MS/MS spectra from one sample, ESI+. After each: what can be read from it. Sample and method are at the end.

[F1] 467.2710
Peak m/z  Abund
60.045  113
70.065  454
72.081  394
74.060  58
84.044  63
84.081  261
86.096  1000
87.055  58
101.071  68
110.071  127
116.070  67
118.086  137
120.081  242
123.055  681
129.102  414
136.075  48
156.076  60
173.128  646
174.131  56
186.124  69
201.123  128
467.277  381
By mass alone: 120.081 C8H10N+, 118.086 C5H12NO2+, 116.070 C5H10NO2+, 101.071 C4H9N2O+, 87.055 C3H7N2O+, 86.096 C5H12N+, 84.081 C5H10N+, 84.044 C4H6NO+, 74.060 C3H8NO+, 72.081 C4H10N+, 70.065 C4H8N+, 60.045 C2H6NO+. No formula scored well. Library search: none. tR 141 s.

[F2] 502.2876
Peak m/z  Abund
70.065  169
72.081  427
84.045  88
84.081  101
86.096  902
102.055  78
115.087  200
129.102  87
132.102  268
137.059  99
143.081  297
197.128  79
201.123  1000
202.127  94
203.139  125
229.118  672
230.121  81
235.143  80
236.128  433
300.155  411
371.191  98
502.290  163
Likely formula C22H39N5O8 ([M+H]+, ion C22H40N5O8+). Estimated probability 0.78. tR 142 s.
Assigned peaks: m/z 502.290 C22H40N5O8+ (precursor); m/z 371.191 C16H27N4O6+; m/z 300.155 C13H22N3O5+; m/z 236.128 C13H18NO3+; m/z 235.143 C13H19N2O2+; m/z 229.118 C10H17N2O4+; m/z 203.139 C9H19N2O3+; m/z 201.123 C9H17N2O3+; m/z 197.128 C10H17N2O2+; m/z 143.081 C6H11N2O2+; m/z 137.059 C8H9O2+; m/z 132.102 C6H14NO2+; m/z 129.102 C6H13N2O+; m/z 115.087 C5H11N2O+; m/z 102.055 C4H8NO2+; m/z 86.096 C5H12N+; m/z 84.081 C5H10N+; m/z 84.045 C4H6NO+; m/z 72.081 C4H10N+; m/z 70.065 C4H8N+

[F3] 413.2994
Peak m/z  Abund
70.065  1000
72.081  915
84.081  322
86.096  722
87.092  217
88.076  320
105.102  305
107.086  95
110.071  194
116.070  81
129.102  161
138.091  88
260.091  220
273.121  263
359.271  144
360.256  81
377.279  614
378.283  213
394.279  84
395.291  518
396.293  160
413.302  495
Likely formula C22H40N2O5 ([M+H]+, ion C22H41N2O5+). Estimated probability 0.79. tR 143 s.
Assigned peaks: m/z 413.302 C22H41N2O5+ (precursor); m/z 395.291 C22H39N2O4+ (loss of H2O); m/z 377.279 C22H37N2O3+ (loss of 2 H2O); m/z 359.271 C22H35N2O2+ (loss of 3 H2O); m/z 138.091 C8H12NO+; m/z 129.102 C6H13N2O+; m/z 116.070 C5H10NO2+; m/z 107.086 C8H11+; m/z 105.102 C4H13N2O+; m/z 88.076 C4H10NO+; m/z 87.092 C4H11N2+; m/z 86.096 C5H12N+; m/z 84.081 C5H10N+; m/z 72.081 C4H10N+; m/z 70.065 C4H8N+

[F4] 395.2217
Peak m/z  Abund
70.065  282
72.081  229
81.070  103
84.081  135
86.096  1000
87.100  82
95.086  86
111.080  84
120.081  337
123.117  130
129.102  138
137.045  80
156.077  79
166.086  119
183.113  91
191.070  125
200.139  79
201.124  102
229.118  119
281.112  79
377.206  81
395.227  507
By mass alone: 123.117 C9H15+, 120.081 C8H10N+, 95.086 C7H11+, 86.096 C5H12N+, 84.081 C5H10N+, 81.070 C6H9+, 72.081 C4H10N+, 70.065 C4H8N+. No formula scored well. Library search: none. tR 144 s.

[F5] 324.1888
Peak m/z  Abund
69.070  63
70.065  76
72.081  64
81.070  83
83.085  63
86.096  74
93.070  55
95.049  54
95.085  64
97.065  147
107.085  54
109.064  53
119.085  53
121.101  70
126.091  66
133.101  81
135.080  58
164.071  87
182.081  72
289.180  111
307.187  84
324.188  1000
By mass alone: 119.085 C9H11+, 107.085 C8H11+, 95.085 C7H11+, 93.070 C7H9+, 86.096 C5H12N+, 83.085 C6H11+, 81.070 C6H9+, 72.081 C4H10N+, 70.065 C4H8N+, 69.070 C5H9+. No formula scored well. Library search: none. tR 145 s.

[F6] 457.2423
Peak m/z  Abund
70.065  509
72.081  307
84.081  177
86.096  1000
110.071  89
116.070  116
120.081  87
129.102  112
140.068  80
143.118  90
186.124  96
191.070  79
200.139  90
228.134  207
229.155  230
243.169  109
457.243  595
By mass alone: 120.081 C8H10N+, 116.070 C5H10NO2+, 86.096 C5H12N+, 84.081 C5H10N+, 72.081 C4H10N+, 70.065 C4H8N+. No formula scored well. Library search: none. tR 146 s.

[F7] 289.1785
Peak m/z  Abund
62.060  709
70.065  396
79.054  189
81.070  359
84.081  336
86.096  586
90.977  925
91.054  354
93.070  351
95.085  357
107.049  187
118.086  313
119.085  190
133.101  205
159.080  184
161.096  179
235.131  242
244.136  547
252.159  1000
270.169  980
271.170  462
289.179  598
By mass alone: 133.101 C10H13+, 119.085 C9H11+, 95.085 C7H11+, 93.070 C7H9+, 91.054 C7H7+, 86.096 C5H12N+, 84.081 C5H10N+, 81.070 C6H9+, 79.054 C6H7+, 70.065 C4H8N+, 62.060 C2H8NO+. No formula scored well. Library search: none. tR 146 s.

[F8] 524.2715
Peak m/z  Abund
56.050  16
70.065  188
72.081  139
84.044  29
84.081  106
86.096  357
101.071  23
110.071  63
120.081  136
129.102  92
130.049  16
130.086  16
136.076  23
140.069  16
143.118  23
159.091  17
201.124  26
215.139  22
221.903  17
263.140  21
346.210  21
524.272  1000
Best ion formula, uncertain: C22H39N5NaO8+. This ion alone may not settle the call. Estimated probability 0.67. tR 148 s.
Assigned peaks: m/z 524.272 C22H39N5NaO8+ (precursor); m/z 159.091 C10H11N2+; m/z 143.118 C7H15N2O+; m/z 140.069 C5H11NNaO2+; m/z 136.076 C8H10NO+; m/z 130.086 C6H12NO2+; m/z 130.049 C5H8NO3+; m/z 129.102 C6H13N2O+; m/z 120.081 C8H10N+; m/z 110.071 C5H8N3+; m/z 101.071 C4H9N2O+; m/z 86.096 C5H12N+; m/z 84.081 C5H10N+; m/z 84.044 C4H6NO+; m/z 72.081 C4H10N+; m/z 70.065 C4H8N+; m/z 56.050 C3H6N+

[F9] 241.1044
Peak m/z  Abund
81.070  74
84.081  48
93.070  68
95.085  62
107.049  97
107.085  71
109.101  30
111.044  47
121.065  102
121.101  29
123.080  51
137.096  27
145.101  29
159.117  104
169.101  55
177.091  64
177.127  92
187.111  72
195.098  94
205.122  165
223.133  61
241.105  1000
Precursor loses CH2O2 to 195.098. By mass alone: 169.101 C13H13+, 109.101 C8H13+, 95.085 C7H11+, 84.081 C5H10N+, 81.070 C6H9+. No formula scored well. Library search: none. tR 148 s.

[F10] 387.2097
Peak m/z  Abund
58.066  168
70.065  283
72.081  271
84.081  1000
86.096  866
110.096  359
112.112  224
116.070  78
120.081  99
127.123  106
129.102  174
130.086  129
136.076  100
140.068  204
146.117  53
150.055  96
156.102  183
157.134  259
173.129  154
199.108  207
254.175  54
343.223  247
By mass alone: 157.134 C8H17N2O+, 127.123 C7H15N2+, 120.081 C8H10N+, 116.070 C5H10NO2+, 112.112 C7H14N+, 110.096 C7H12N+, 86.096 C5H12N+, 84.081 C5H10N+, 72.081 C4H10N+, 70.065 C4H8N+, 58.066 C3H8N+. No formula scored well. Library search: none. tR 149 s.

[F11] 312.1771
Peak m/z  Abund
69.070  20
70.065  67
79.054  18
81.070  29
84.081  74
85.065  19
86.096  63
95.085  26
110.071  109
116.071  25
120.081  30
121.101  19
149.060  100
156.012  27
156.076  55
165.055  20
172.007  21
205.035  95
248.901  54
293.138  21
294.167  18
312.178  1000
Best ion formula, uncertain: C14H27NNaO5+. Estimated probability 0.53. tR 150 s.
Assigned peaks: m/z 312.178 C14H27NNaO5+ (precursor); m/z 294.167 C14H25NNaO4+ (loss of H2O); m/z 165.055 C9H9O3+; m/z 149.060 C9H9O2+; m/z 120.081 C8H10N+; m/z 116.071 C5H10NO2+; m/z 95.085 C7H11+; m/z 86.096 C5H12N+; m/z 85.065 C5H9O+; m/z 84.081 C5H10N+; m/z 81.070 C6H9+; m/z 79.054 C6H7+; m/z 70.065 C4H8N+; m/z 69.070 C5H9+

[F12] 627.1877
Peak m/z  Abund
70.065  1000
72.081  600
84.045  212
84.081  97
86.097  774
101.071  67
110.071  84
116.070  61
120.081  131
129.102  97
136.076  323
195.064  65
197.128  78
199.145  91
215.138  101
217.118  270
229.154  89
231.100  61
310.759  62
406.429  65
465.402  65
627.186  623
By mass alone: 120.081 C8H10N+, 116.070 C5H10NO2+, 101.071 C4H9N2O+, 86.097 C5H12N+, 84.081 C5H10N+, 84.045 C4H6NO+, 72.081 C4H10N+, 70.065 C4H8N+. Candidate ion formulas, none certain: C23H35N2O18+ (score 0.18, explains 87%). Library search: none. tR 150 s.

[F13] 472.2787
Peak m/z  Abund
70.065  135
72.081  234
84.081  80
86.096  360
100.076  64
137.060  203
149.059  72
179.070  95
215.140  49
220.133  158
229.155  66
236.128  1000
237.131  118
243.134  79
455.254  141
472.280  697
Precursor loses NH3 to 455.254. Candidate ion formulas, none certain: C26H38N3O5+ (score 0.60, explains 97%). If C26H38N3O5+: fragments: 455.254 C26H35N2O5+, 243.134 C11H19N2O4+, 236.128 C13H18NO3+, 229.155 C11H21N2O3+, 220.133 C13H18NO2+, 215.140 C10H19N2O3+, 179.070 C10H11O3+, 149.059 C9H9O2+, 137.060 C8H9O2+, 100.076 C5H10NO+, 86.096 C5H12N+, 84.081 C5H10N+, 72.081 C4H10N+, 70.065 C4H8N+. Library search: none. tR 151 s.

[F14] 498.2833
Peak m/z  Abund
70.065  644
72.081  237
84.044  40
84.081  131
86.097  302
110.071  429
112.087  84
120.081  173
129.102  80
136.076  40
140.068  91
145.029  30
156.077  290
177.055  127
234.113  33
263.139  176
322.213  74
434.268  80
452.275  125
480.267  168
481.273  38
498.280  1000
Precursor loses CH2O2 + H2O to 434.268. By mass alone: 120.081 C8H10N+, 86.097 C5H12N+, 84.081 C5H10N+, 84.044 C4H6NO+, 72.081 C4H10N+, 70.065 C4H8N+. No formula scored well. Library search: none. tR 152 s.

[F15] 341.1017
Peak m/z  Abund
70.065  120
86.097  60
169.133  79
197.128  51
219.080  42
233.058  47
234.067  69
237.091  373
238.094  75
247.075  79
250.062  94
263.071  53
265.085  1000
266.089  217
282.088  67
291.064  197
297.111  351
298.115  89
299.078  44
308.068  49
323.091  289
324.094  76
Precursor loses H2O to 323.091, CO2 to 297.111. By mass alone: 86.097 C5H12N+, 70.065 C4H8N+. No formula scored well. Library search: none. tR 153 s.

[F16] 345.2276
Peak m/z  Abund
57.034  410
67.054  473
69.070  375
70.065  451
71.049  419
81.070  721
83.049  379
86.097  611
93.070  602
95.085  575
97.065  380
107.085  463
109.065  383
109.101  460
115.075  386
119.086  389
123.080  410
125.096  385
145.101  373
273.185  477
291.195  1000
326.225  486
Precursor loses 3 H2O to 291.195. By mass alone: 145.101 C11H13+, 119.086 C9H11+, 109.101 C8H13+, 107.085 C8H11+, 95.085 C7H11+, 93.070 C7H9+, 86.097 C5H12N+, 81.070 C6H9+, 70.065 C4H8N+, 69.070 C5H9+, 67.054 C5H7+, 57.034 C3H5O+. Candidate ion formulas, none certain: C19H29N4O2+ (score 0.14, explains 95%). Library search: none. tR 154 s.

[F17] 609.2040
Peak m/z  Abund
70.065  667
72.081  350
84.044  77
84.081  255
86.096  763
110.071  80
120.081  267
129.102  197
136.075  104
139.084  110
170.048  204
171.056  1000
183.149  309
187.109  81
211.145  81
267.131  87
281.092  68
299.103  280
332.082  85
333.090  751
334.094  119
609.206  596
By mass alone: 120.081 C8H10N+, 86.096 C5H12N+, 84.081 C5H10N+, 84.044 C4H6NO+, 72.081 C4H10N+, 70.065 C4H8N+. No formula scored well. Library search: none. tR 155 s.

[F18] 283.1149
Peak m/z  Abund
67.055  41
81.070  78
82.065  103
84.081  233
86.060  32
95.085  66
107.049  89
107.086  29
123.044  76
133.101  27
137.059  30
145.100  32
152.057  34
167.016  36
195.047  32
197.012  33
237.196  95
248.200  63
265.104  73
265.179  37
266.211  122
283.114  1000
Precursor loses H2O to 265.104. By mass alone: 145.100 C11H13+, 133.101 C10H13+, 107.086 C8H11+, 95.085 C7H11+, 86.060 C4H8NO+, 84.081 C5H10N+, 82.065 C5H8N+, 81.070 C6H9+, 67.055 C5H7+. No formula scored well. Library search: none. tR 156 s.

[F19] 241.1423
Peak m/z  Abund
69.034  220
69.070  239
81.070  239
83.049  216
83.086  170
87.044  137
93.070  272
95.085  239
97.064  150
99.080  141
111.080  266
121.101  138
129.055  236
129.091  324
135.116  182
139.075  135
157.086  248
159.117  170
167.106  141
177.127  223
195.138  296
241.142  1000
Precursor loses CH2O2 to 195.138, CH2O2 + H2O to 177.127, C6H10O4 to 95.085. By mass alone: 157.086 C8H13O3+, 135.116 C10H15+, 95.085 C7H11+, 93.070 C7H9+, 87.044 C4H7O2+, 83.086 C6H11+, 81.070 C6H9+, 69.070 C5H9+, 69.034 C4H5O+. No formula scored well. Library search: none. tR 157 s.

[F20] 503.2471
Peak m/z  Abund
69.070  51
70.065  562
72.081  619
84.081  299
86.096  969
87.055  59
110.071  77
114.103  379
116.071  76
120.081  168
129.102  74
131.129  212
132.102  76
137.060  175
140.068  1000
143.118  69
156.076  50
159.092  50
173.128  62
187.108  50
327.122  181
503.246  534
Best ion formula, uncertain: C23H36N4NaO7+. This ion alone may not settle the call. Estimated probability 0.61. tR 157 s.
Assigned peaks: m/z 503.246 C23H36N4NaO7+ (precursor); m/z 173.128 C8H17N2O2+; m/z 159.092 C10H11N2+; m/z 156.076 C6H10N3O2+; m/z 143.118 C7H15N2O+; m/z 140.068 C5H11NNaO2+; m/z 137.060 C8H9O2+; m/z 132.102 C6H14NO2+; m/z 131.129 C5H15N4+; m/z 129.102 C6H13N2O+; m/z 120.081 C8H10N+; m/z 116.071 C5H10NO2+; m/z 114.103 C5H12N3+; m/z 110.071 C5H8N3+; m/z 87.055 C3H7N2O+; m/z 86.096 C5H12N+; m/z 84.081 C5H10N+; m/z 72.081 C4H10N+; m/z 70.065 C4H8N+; m/z 69.070 C5H9+

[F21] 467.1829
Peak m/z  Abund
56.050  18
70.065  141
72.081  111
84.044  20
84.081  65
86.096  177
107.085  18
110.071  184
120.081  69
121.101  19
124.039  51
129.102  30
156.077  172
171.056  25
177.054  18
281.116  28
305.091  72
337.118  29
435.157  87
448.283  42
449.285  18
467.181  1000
Precursor loses CH4O to 435.157. By mass alone: 120.081 C8H10N+, 107.085 C8H11+, 86.096 C5H12N+, 84.081 C5H10N+, 84.044 C4H6NO+, 72.081 C4H10N+, 70.065 C4H8N+, 56.050 C3H6N+. No formula scored well. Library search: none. tR 159 s.

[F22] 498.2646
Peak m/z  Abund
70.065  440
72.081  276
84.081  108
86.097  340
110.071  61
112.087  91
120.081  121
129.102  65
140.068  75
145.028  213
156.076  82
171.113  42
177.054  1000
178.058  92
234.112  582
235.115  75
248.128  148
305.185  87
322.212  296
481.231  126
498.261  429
By mass alone: 129.102 C6H13N2O+, 120.081 C8H10N+, 86.097 C5H12N+, 84.081 C5H10N+, 72.081 C4H10N+, 70.065 C4H8N+. No formula scored well. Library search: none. tR 159 s.

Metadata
Sample origin: Mus musculus
Instrument: Q Exactive
Material: feces
Method: C18 UHPLC, Q Exactive, positive mode
Strain: C57BL/6N
Project: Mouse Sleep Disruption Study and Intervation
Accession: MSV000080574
